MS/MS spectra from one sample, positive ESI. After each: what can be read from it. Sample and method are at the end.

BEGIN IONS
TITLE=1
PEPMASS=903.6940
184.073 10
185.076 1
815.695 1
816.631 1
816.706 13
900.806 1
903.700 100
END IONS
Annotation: Ion formula probably C53H96N2O7P+. It comes off at 8.3 min.

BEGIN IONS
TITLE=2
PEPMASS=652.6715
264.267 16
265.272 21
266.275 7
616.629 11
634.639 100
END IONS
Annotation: Candidate ion formulas, none certain: C46H86N+, score 0.19. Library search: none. It comes off at 8.9 min.

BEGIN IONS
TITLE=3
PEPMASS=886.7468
184.075 1
285.226 1
313.272 2 C19H37O3+
523.469 1
549.485 8 C35H65O4+
551.500 1 C35H67O4+
569.457 1
573.483 6
575.501 6 C37H67O4+
577.519 1
587.467 11 C37H63O5+
589.478 28
591.498 5 C37H67O5+
595.472 3
597.488 2 C39H65O4+
599.505 9 C39H67O4+
601.516 11 C39H69O4+
613.485 7 C39H65O5+
615.504 3
766.579 1
785.579 1
851.710 24 C55H95O6+ (loss of H2O + NH3)
869.720 14 C55H97O7+ (loss of NH3)
886.744 100 precursor
END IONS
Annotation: The ion is C55H100NO7+. Class: Glycerolipids. Estimated probability 0.98. It comes off at 9.1 min.

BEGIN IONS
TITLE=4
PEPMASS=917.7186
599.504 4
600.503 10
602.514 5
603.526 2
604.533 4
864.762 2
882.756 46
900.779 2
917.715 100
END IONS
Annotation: The ion is C57H98NaO7+. Another ion of the same compound would help confirm this. It comes off at 9.2 min.

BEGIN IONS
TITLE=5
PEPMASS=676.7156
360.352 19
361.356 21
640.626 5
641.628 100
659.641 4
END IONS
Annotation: Reads as inorganic or metal-containing ion. Estimated probability 0.80. It comes off at 9.3 min.

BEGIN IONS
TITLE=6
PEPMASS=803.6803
59.064 6
184.072 3
413.264 78 C21H37N2O6+
597.491 5
785.748 11
786.632 3
803.683 100 precursor
END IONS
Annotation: Ion formula probably C49H91N2O6+. Another ion of the same compound would help confirm this. Estimated probability 0.70. It comes off at 9.4 min.

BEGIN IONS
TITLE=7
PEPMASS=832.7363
88.113 15
184.071 9
521.455 100 C33H61O4+
523.466 15
545.451 4
547.472 5 C35H63O4+
549.484 17
559.434 4
573.481 12
575.501 32 C37H67O4+
577.513 3
601.518 24 C39H69O4+
603.534 8 C39H71O4+
773.513 5
797.658 3
815.672 25
END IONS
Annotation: Ion formula probably C52H98NO6+. This spectrum alone may not be enough to confirm it. Estimated probability 0.65. It comes off at 9.4 min.

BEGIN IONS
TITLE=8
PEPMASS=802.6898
184.073 3 C9H12O4+•
499.677 1
503.401 2
505.423 17 C32H57O4+
507.444 6 C32H59O4+
517.432 1
519.431 2
520.508 1 C34H66NO2+
521.452 1
521.514 2
522.511 4
531.441 4 C34H59O4+
538.517 2 C34H68NO3+
540.516 2 C37H66NO+
543.443 3 C35H59O4+
545.454 2 C35H61O4+
557.457 2 C36H61O4+
559.466 2
571.500 1
585.484 4 C38H65O4+
599.498 9
599.532 2
601.519 5 C39H69O4+
767.656 2 C50H87O5+ (loss of H2O + NH3)
784.746 7
785.658 9
800.127 1
802.688 100 precursor
END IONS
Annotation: Ion formula probably C50H92NO6+. A better scan would help confirm this. Estimated probability 0.72. It comes off at 9.6 min.

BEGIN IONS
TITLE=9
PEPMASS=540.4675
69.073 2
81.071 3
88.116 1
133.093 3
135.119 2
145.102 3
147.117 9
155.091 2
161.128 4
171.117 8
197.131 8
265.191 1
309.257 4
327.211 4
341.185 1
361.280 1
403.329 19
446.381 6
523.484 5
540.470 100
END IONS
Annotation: Fragments with one fitting formula: 171.117 C13H15+, 147.117 C11H15+, 145.102 C11H13+, 81.071 C6H9+. No confident formula. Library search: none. It comes off at 9.7 min.

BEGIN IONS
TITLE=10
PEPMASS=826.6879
184.078 2
525.394 6 C32H54NaO4+
525.414 2
527.412 16
529.418 3
553.384 2
603.530 38 C37H72NaO4+
821.638 3
821.664 12
826.693 100 precursor
END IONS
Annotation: Ion formula probably C50H93NNaO6+. Another ion of the same compound would help confirm this. Estimated probability 0.69. It comes off at 9.7 min.

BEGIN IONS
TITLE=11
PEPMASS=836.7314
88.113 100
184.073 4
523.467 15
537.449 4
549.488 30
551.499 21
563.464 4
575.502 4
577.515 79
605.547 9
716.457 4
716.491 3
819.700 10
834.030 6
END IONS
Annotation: Ion formula probably C51H98NO7+. This spectrum alone may not be enough to confirm it. It comes off at 9.9 min.

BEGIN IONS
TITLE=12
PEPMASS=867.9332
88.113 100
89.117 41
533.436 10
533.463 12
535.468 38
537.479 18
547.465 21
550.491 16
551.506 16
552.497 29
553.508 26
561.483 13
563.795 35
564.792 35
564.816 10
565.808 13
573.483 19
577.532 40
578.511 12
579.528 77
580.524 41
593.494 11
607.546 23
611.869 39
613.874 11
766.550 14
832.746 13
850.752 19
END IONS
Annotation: Fragments with one fitting formula: 88.113 C5H14N+. No confident formula. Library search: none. It comes off at 10.1 min.

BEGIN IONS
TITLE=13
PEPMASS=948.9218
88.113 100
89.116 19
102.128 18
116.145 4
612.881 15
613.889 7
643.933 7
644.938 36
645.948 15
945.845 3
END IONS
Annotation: Fragments with one fitting formula: 102.128 C6H16N+, 88.113 C5H14N+. No confident formula. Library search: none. It comes off at 10.7 min.

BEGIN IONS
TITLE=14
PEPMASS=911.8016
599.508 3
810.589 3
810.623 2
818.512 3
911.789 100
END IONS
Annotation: The ion is C57H108NaO6+. Another ion of the same compound would help confirm this. It comes off at 11.2 min.

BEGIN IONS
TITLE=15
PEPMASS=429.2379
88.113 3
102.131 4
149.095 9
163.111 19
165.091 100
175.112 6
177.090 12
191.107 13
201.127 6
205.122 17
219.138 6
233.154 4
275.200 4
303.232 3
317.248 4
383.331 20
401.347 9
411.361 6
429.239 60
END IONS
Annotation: Candidate ion formulas, none certain: C24H33N2O5+, score 0.23; C22H38O6P+, score 0.12. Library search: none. It comes off at 12.0 min.

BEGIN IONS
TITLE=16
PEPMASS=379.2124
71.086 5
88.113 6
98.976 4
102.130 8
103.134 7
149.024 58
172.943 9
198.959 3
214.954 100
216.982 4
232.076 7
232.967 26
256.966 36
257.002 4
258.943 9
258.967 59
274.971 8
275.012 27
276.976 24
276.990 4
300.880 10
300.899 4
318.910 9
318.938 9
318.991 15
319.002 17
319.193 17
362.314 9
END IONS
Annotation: Losses from the precursor: C2H4O2 to 319.193. Fragments with one fitting formula: 88.113 C5H14N+, 71.086 C5H11+. No confident formula. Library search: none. It comes off at 12.1 min.

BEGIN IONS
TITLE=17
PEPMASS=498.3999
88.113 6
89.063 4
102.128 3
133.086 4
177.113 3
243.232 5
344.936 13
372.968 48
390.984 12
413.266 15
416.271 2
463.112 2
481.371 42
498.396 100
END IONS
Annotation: Fragments with one fitting formula: 102.128 C6H16N+, 88.113 C5H14N+. No confident formula. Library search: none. It comes off at 14.1 min.

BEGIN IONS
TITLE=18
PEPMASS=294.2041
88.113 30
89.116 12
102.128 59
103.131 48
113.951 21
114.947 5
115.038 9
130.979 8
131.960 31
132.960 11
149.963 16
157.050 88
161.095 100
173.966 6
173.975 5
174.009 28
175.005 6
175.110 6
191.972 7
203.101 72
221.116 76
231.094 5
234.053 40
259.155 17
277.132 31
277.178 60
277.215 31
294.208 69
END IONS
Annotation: Losses from the precursor: NH3 to 277.178. Fragments with one fitting formula: 115.038 C5H7O3+, 102.128 C6H16N+, 88.113 C5H14N+. No confident formula. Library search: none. It comes off at 14.7 min.

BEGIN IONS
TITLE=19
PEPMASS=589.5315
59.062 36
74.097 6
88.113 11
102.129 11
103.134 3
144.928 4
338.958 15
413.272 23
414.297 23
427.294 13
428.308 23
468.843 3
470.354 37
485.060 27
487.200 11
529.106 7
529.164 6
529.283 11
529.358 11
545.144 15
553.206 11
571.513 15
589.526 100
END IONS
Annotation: Fragments with one fitting formula: 88.113 C5H14N+, 74.097 C4H12N+. No confident formula. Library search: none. It comes off at 15.1 min.

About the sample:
Study design: Plasma metabolomics of high and low capacity running rats fed ad libitum or calorie restricted (40%) for one year. Animals were sampled fed or fasted. The aim is to link caloric restriction effects to intrinsic oxidative capacity.
Sample metadata: run type: pooled QC; method: reversed phase LC-QTOF
Title: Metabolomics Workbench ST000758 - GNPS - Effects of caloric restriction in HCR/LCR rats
